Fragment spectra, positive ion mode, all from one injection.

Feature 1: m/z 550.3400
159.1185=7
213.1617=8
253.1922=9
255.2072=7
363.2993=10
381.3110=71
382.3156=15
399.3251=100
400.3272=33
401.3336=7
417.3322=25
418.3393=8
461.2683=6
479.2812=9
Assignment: [M+NH4]+ of C27H48O8S; probably CC(CCCC(C)(O)COS(=O)(=O)O)C1CCC2C3C(O)CC4CC(O)CCC4(C)C3CC(O)C12C or a near isomer. RT 291 s.

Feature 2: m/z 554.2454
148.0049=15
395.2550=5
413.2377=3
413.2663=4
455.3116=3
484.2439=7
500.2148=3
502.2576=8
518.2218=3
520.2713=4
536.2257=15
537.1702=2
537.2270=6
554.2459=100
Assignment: Ion formula probably C29H36N3O8+. A better scan would help confirm this. RT 265 s.

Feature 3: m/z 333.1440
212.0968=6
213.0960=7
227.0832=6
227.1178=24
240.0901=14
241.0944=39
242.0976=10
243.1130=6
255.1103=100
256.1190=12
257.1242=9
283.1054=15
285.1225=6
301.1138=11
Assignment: Likely formula C17H20N2O5 ([M+H]+, ion C17H21N2O5+). RT 224 s.
Annotated peaks: 285.1225: C16H17N2O3+ (CH4O2 lost) | 283.1054: C16H15N2O3+ (CH6O2 lost) | 256.1190: C12H18NO5+ (C5H3N lost) | 255.1103: C15H15N2O2+ (C2H6O3 lost) | 243.1130: C14H15N2O2+ (C3H6O3 lost) | 227.1178: C14H15N2O+ | 227.0832: C13H11N2O2+

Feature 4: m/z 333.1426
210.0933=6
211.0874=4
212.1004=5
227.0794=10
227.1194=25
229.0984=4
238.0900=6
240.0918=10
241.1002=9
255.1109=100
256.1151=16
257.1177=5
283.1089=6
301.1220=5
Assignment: Likely formula C17H20N2O5 ([M+H]+, ion C17H21N2O5+). RT 218 s.
Annotated peaks: 283.1089: C16H15N2O3+ (CH6O2 lost) | 255.1109: C15H15N2O2+ (C2H6O3 lost) | 229.0984: C13H13N2O2+ | 227.1194: C14H15N2O+ | 227.0794: C13H11N2O2+ | 211.0874: C13H11N2O+

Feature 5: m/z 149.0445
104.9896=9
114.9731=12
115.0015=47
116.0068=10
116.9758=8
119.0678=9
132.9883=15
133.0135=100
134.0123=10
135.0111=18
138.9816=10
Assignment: Ion formula probably C4H6N4NaO+. A better scan would help confirm this. RT 190 s.

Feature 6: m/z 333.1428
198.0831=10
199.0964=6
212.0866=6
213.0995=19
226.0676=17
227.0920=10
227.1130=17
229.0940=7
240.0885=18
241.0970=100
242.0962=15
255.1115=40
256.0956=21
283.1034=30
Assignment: Likely formula C17H20N2O5 ([M+H]+, ion C17H21N2O5+). RT 227 s.
Annotated peaks: 256.0956: C15H14NO3+ (C2H7NO2 lost) | 255.1115: C15H15N2O2+ (C2H6O3 lost) | 241.0970: C14H13N2O2+ (C3H8O3 lost) | 227.0920: C11H15O5+ | 199.0964: C10H15O4+

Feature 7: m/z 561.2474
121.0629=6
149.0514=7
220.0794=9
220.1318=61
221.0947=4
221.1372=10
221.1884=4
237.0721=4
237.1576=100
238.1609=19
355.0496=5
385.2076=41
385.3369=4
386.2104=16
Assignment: Tentative formulas, best first: C21H41N2O15+ 0.14. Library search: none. RT 193 s.

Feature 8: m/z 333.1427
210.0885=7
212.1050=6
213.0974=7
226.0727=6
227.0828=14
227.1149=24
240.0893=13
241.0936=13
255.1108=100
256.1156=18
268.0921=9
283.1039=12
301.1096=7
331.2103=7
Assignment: Likely formula C17H20N2O5 ([M+H]+, ion C17H21N2O5+). RT 219 s.
Annotated peaks: 283.1039: C16H15N2O3+ (CH6O2 lost) | 255.1108: C15H15N2O2+ (C2H6O3 lost) | 227.0828: C13H11N2O2+ | 212.1050: C14H14NO+

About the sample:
Source given for the study: animalia
Mass spectrometer: maXis
Preparation in this study: Bile extracts, positive mode LC-MS/MS on a Bruker maXis instrument.
Sample: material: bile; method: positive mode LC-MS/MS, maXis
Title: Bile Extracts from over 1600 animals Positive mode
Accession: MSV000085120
